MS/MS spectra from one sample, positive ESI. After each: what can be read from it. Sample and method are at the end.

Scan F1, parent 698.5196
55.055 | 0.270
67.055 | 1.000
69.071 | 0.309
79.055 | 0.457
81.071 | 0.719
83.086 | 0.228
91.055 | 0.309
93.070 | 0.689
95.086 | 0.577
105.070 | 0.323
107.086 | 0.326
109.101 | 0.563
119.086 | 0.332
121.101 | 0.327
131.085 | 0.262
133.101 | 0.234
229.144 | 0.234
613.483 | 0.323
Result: Tentative composition C39H72NO9+. Another ion of the same compound would help confirm this. Observed at 391 s.
Fragment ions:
- 55.055 C4H7+
- 67.055 C5H7+
- 69.071 C5H9+
- 79.055 C6H7+
- 81.071 C6H9+
- 83.086 C6H11+
- 91.055 C7H7+
- 93.070 C7H9+
- 95.086 C7H11+
- 105.070 C8H9+
- 107.086 C8H11+
- 109.101 C8H13+
- 119.086 C9H11+
- 121.101 C9H13+
- 131.085 C10H11+
- 133.101 C10H13+
- 229.144 C12H21O4+

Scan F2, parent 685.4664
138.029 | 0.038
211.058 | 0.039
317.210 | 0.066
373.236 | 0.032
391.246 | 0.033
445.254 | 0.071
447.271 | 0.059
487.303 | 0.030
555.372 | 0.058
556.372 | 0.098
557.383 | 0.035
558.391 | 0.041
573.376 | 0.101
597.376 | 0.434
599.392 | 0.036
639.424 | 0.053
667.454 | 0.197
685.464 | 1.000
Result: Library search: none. Tentative formulas, best first: C39H66NaO8+ (score 0.25, explains 95%). Precursor loses H2O to 667.454, C2H6O to 639.424. Small ions: 138.029 C5H4N3O2+. Observed at 376 s.

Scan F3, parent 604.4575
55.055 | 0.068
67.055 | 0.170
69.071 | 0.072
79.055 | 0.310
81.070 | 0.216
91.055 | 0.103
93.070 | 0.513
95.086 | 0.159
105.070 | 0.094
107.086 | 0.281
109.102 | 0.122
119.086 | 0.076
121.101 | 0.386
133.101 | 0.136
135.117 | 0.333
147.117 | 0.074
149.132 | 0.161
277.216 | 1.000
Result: Tentative composition C36H62NO6+. Observed at 392 s.
Fragment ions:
- 55.055 C4H7+
- 67.055 C5H7+
- 69.071 C5H9+
- 79.055 C6H7+
- 81.070 C6H9+
- 91.055 C7H7+
- 93.070 C7H9+
- 95.086 C7H11+
- 105.070 C8H9+
- 107.086 C8H11+
- 109.102 C8H13+
- 119.086 C9H11+
- 121.101 C9H13+
- 133.101 C10H13+
- 135.117 C10H15+
- 147.117 C11H15+
- 149.132 C11H17+
- 277.216 C18H29O2+

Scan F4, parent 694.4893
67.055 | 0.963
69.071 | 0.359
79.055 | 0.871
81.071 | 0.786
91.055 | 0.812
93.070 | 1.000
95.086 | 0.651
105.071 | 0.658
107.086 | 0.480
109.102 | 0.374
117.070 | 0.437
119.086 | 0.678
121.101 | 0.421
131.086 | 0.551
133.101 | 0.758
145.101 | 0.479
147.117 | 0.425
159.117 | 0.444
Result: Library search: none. Tentative formulas, best first: C39H68NO9+ (score 0.42, explains 100%). Small ions: 159.117 C12H15+, 147.117 C11H15+, 145.101 C11H13+, 133.101 C10H13+, 131.086 C10H11+, 121.101 C9H13+, 119.086 C9H11+, 117.070 C9H9+, 109.102 C8H13+, 107.086 C8H11+, 105.071 C8H9+, 95.086 C7H11+, 93.070 C7H9+, 91.055 C7H7+, 81.071 C6H9+, 79.055 C6H7+, 69.071 C5H9+, 67.055 C5H7+. Possible markers: 91.055 (benzyl or tropylium). Observed at 366 s.

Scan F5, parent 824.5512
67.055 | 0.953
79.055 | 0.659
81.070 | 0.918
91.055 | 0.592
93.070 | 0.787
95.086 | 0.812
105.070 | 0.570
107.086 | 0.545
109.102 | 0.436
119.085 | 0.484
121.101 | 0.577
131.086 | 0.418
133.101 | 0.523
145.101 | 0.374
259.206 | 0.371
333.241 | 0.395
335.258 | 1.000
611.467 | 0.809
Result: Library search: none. Formula: undetermined. Small ions: 145.101 C11H13+, 133.101 C10H13+, 131.086 C10H11+, 121.101 C9H13+, 119.085 C9H11+, 109.102 C8H13+, 107.086 C8H11+, 105.070 C8H9+, 95.086 C7H11+, 93.070 C7H9+, 91.055 C7H7+, 81.070 C6H9+, 79.055 C6H7+, 67.055 C5H7+. Possible markers: 91.055 (benzyl or tropylium). Observed at 387 s.

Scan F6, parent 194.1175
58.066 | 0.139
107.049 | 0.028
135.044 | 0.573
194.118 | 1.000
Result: Ion C11H16NO2+, likely [M]+ of C11H16NO2; structure open. Observed at 388 s.
Structure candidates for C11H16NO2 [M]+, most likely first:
- (4-carboxyphenyl)methyl-trimethylazanium, C[N+](C)(C)Cc1ccc(C(=O)O)cc1: 57%
- (3-carboxyphenyl)methyl-trimethylazanium, C[N+](C)(C)Cc1cccc(C(=O)O)c1: 6%
- not listed: 37%
Fragment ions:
- 58.066 C3H8N+
- 107.049 C7H7O+ (C4H9NO lost)
- 135.044 C8H7O2+ (C3H9N lost)
- 194.118 C11H16NO2+ precursor

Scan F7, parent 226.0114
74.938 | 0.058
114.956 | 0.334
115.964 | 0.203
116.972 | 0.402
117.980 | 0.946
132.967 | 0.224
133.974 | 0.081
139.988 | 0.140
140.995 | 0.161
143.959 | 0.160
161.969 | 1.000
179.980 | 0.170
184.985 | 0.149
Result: Reads as inorganic or metal-containing ion. Observed at 373 s.

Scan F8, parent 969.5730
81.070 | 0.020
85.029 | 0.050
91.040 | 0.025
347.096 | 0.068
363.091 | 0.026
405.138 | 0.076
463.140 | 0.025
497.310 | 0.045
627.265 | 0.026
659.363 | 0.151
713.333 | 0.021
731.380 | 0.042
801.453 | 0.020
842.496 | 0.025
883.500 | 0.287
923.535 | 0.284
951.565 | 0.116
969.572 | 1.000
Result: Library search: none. Formula: undetermined. Precursor loses H2O to 951.565, C2H6O to 923.535. Small ions: 91.040 C3H7O3+, 85.029 C4H5O2+, 81.070 C6H9+. Observed at 400 s.

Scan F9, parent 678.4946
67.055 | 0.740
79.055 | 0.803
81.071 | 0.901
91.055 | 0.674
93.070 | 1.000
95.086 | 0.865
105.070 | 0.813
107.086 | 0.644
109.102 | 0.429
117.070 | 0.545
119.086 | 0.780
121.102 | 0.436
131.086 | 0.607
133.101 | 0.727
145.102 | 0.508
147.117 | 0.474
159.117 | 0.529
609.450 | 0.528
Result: Tentative composition C39H68NO8+. Observed at 367 s.
Fragment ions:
- 67.055 C5H7+
- 79.055 C6H7+
- 81.071 C6H9+
- 91.055 C7H7+
- 93.070 C7H9+
- 95.086 C7H11+
- 105.070 C8H9+
- 107.086 C8H11+
- 109.102 C8H13+
- 117.070 C9H9+
- 119.086 C9H11+
- 121.102 C9H13+
- 131.086 C10H11+
- 133.101 C10H13+
- 145.102 C11H13+
- 147.117 C11H15+
- 159.117 C12H15+

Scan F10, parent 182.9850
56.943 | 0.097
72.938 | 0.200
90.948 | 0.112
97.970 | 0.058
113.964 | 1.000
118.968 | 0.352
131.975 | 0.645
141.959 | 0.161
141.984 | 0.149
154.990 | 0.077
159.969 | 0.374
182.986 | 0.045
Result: Reads as inorganic or metal-containing ion. Observed at 384 s.

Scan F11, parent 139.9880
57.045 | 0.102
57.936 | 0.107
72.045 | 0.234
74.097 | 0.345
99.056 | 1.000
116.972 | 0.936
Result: Reads as inorganic or metal-containing ion. A better scan would help confirm this. Observed at 383 s.

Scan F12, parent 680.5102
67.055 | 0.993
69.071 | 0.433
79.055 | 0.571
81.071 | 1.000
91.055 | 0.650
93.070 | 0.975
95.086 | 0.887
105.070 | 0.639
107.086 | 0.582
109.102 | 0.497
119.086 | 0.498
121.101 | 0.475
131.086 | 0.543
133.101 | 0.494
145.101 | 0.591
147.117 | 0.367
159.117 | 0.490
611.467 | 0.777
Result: Tentative composition C39H70NO8+. Observed at 379 s.
Fragment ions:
- 67.055 C5H7+
- 69.071 C5H9+
- 79.055 C6H7+
- 81.071 C6H9+
- 91.055 C7H7+
- 93.070 C7H9+
- 95.086 C7H11+
- 105.070 C8H9+
- 107.086 C8H11+
- 109.102 C8H13+
- 119.086 C9H11+
- 121.101 C9H13+
- 131.086 C10H11+
- 133.101 C10H13+
- 145.101 C11H13+
- 147.117 C11H15+
- 159.117 C12H15+

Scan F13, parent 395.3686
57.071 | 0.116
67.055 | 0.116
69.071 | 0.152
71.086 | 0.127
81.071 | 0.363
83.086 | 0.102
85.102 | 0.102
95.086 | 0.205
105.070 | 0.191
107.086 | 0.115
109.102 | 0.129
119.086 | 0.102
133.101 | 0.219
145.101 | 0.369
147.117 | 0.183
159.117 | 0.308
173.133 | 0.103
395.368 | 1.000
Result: Ion C29H47+, likely [M+H-2H2O]+ of C29H50O2; structure open. Likely class: Steroids and steroid derivatives. Observed at 385 s.
Fragment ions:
- 57.071 C4H9+
- 67.055 C5H7+
- 69.071 C5H9+
- 71.086 C5H11+
- 81.071 C6H9+
- 83.086 C6H11+
- 85.102 C6H13+
- 95.086 C7H11+
- 105.070 C8H9+
- 107.086 C8H11+
- 109.102 C8H13+
- 119.086 C9H11+
- 133.101 C10H13+
- 145.101 C11H13+
- 147.117 C11H15+
- 159.117 C12H15+
- 173.133 C13H17+
- 395.368 C29H47+ precursor

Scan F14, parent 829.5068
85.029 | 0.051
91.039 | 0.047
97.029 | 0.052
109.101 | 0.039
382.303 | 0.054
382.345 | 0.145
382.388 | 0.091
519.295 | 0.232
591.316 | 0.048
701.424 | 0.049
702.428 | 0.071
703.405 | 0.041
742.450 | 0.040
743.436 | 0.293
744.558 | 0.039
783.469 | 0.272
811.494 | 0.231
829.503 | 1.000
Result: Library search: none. Formula: undetermined. Precursor loses C2H6O to 783.469. Small ions: 109.101 C8H13+, 97.029 C5H5O2+, 91.039 C3H7O3+, 85.029 C4H5O2+. Observed at 387 s.

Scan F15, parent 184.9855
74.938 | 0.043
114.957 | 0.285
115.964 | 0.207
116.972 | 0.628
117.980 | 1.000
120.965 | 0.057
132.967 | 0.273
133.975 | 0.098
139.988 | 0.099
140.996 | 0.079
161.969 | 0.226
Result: Reads as inorganic or metal-containing ion. Observed at 392 s.

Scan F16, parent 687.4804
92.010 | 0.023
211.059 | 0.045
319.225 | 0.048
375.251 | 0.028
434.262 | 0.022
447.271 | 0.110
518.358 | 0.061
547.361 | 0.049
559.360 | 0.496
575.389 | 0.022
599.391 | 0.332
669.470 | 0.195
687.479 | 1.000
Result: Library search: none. Formula: undetermined. Precursor loses H2O to 669.470. Observed at 391 s.

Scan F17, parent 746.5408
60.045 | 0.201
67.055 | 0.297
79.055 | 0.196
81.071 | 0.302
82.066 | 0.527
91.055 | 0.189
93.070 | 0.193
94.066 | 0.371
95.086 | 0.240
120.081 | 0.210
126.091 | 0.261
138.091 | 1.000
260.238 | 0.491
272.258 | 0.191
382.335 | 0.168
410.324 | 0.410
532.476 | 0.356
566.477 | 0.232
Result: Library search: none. Formula: undetermined. Precursor loses C6H12O6 to 566.477. Small ions: 120.081 C8H10N+, 95.086 C7H11+, 94.066 C6H8N+, 93.070 C7H9+, 91.055 C7H7+, 82.066 C5H8N+, 81.071 C6H9+, 79.055 C6H7+, 67.055 C5H7+, 60.045 C2H6NO+. Possible markers: 120.081 (phenylalanine immonium), 91.055 (benzyl or tropylium). Observed at 389 s.

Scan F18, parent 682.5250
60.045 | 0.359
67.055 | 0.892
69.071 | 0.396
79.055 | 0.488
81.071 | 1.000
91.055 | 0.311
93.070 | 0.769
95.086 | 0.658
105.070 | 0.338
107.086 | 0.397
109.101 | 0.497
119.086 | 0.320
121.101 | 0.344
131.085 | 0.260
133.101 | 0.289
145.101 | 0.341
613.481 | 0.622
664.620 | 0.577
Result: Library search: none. Tentative formulas, best first: C39H72NO8+ (score 0.61, explains 91%). Assuming C39H72NO8+: fragments: 145.101 C11H13+, 133.101 C10H13+, 131.085 C10H11+, 121.101 C9H13+, 119.086 C9H11+, 109.101 C8H13+, 107.086 C8H11+, 105.070 C8H9+, 95.086 C7H11+, 93.070 C7H9+, 91.055 C7H7+, 81.071 C6H9+, 79.055 C6H7+, 69.071 C5H9+, 67.055 C5H7+, 60.045 C2H6NO+. Observed at 391 s.

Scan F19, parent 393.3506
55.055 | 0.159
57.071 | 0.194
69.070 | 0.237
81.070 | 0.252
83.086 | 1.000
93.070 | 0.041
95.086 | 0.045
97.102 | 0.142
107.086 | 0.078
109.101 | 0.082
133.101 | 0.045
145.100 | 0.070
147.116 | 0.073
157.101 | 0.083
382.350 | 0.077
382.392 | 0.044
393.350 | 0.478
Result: Tentative composition C29H45+. Observed at 375 s.
Structure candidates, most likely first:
- 7alpha-Hydroxystigmasterol, CCC(C=CC(C)C1CCC2C3C(O)C=C4CC(O)CCC4(C)C3CCC12C)C(C)C as [M+H-2H2O]+: 8%
- CCC(C=CC(C)C1CCC2C3C=CC4=CC=CCC4(C)C3CCC12C)C(C)C as [M+H]+: 5%
- CCC(C=CC(C)C1CCC2C3CC=C4CC(O)CC(O)C4(C)C3CCC12C)C(C)C as [M+H-2H2O]+: 5%
- not listed: 82%
Fragment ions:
- 55.055 C4H7+
- 57.071 C4H9+
- 69.070 C5H9+
- 81.070 C6H9+
- 83.086 C6H11+
- 93.070 C7H9+
- 95.086 C7H11+
- 97.102 C7H13+
- 107.086 C8H11+
- 109.101 C8H13+
- 133.101 C10H13+
- 147.116 C11H15+
- 157.101 C12H13+
- 393.350 C29H45+ precursor

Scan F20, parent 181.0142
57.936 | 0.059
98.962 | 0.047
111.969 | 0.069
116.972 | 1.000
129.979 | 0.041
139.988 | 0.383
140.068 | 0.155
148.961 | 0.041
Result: Reads as inorganic or metal-containing ion. Observed at 381 s.

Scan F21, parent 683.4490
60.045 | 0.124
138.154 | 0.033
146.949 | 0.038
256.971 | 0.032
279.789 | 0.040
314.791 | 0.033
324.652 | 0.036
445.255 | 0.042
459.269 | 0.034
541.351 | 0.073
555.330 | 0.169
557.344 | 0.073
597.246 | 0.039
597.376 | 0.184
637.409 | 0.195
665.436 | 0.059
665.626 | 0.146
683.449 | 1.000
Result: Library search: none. Tentative formulas, best first: C36H63N2O10+ (score 0.17, explains 62%). Precursor loses C2H6O to 637.409. Small ions: 60.045 C2H6NO+. Observed at 386 s.

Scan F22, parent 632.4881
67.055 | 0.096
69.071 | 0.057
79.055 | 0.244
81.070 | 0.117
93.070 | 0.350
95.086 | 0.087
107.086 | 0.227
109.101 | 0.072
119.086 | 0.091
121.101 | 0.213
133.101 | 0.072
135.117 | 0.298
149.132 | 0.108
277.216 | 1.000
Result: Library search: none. Tentative formulas, best first: C38H66NO6+ (score 0.60, explains 97%). If right, neutral C38H62O6, [M+NH4]+. Assuming C38H66NO6+: fragment formulas: 277.216 C18H29O2+, 149.132 C11H17+, 135.117 C10H15+, 133.101 C10H13+, 121.101 C9H13+, 119.086 C9H11+, 109.101 C8H13+, 107.086 C8H11+, 95.086 C7H11+, 93.070 C7H9+, 81.070 C6H9+, 79.055 C6H7+, 69.071 C5H9+, 67.055 C5H7+. Observed at 395 s.

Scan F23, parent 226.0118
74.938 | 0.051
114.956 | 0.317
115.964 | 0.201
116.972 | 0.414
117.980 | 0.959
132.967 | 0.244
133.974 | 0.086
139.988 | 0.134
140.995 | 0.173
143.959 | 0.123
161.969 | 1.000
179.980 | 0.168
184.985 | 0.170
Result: Reads as inorganic or metal-containing ion. Observed at 396 s.

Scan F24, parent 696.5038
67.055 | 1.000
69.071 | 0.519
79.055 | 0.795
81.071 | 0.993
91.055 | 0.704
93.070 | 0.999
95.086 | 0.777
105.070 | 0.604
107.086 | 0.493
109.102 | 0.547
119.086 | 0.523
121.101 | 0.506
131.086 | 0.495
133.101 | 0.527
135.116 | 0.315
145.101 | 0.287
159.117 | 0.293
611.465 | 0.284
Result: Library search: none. Tentative formulas, best first: C39H70NO9+ (score 0.50, explains 100%). If right, neutral C39H69NO9, [M+H]+. Assuming C39H70NO9+: assigned ions: 159.117 C12H15+, 145.101 C11H13+, 135.116 C10H15+, 133.101 C10H13+, 131.086 C10H11+, 121.101 C9H13+, 119.086 C9H11+, 109.102 C8H13+, 107.086 C8H11+, 105.070 C8H9+, 95.086 C7H11+, 93.070 C7H9+, 91.055 C7H7+, 81.071 C6H9+, 79.055 C6H7+, 69.071 C5H9+, 67.055 C5H7+. Observed at 381 s.

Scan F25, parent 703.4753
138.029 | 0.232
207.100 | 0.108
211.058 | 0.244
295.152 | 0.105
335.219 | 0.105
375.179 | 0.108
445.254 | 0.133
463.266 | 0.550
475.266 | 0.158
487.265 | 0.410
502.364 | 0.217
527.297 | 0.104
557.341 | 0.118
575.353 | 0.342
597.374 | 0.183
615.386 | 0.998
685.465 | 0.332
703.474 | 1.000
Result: Tentative composition C39H68NaO9+. A better scan would help confirm this. Observed at 389 s.
Fragment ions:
- 207.100 C10H16NaO3+
- 211.058 C8H12NaO5+
- 295.152 C14H24NaO5+
- 335.219 C18H32NaO4+
- 463.266 C24H40NaO7+
- 475.266 C25H40NaO7+
- 487.265 C26H40NaO7+
- 575.353 C31H52NaO8+
- 615.386 C34H56NaO8+ (C5H12O lost)
- 685.465 C39H66NaO8+ (H2O lost)
- 703.474 C39H68NaO9+ precursor

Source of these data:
Species: Persicaria chinensis
Mass spectrometer: Q Exactive
Study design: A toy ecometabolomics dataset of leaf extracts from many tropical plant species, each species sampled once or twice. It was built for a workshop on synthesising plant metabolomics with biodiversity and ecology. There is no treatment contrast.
Material: leaves
Extract: ethyl acetate (100%)
Method: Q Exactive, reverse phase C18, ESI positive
Data set: sdiv ecometabolomics toydataset
